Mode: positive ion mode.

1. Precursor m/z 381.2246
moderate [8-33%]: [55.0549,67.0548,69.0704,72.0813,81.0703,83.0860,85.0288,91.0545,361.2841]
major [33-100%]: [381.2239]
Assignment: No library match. No formula scored well. Small ions: 85.0288 C4H5O2+, 83.0860 C6H11+, 81.0703 C6H9+, 72.0813 C4H10N+, 67.0548 C5H7+. Eluted at 2.6 min.

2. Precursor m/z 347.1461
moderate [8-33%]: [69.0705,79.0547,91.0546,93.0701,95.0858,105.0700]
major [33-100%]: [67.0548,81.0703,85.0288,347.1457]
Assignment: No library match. No formula scored well. Small ions: 91.0546 C7H7+, 85.0288 C4H5O2+, 81.0703 C6H9+, 79.0547 C6H7+, 67.0548 C5H7+. Possible markers: 91.0546 (benzyl or tropylium). Eluted at 2.6 min.

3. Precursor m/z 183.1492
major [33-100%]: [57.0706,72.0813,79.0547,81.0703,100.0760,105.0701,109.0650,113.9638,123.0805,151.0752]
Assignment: Tentative composition C10H19N2O+. A better scan would help confirm this. Estimated probability 0.88. Eluted at 2.6 min.

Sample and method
Sample origin: Mus musculus
MS platform: Q Exactive Plus
Time: 17 days after infection
Health: acute Chagas disease
Method: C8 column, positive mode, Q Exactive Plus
Material: oesophagus
Treatment: infected, vehicle (water)
Strain: C3H/HeJ
Dataset: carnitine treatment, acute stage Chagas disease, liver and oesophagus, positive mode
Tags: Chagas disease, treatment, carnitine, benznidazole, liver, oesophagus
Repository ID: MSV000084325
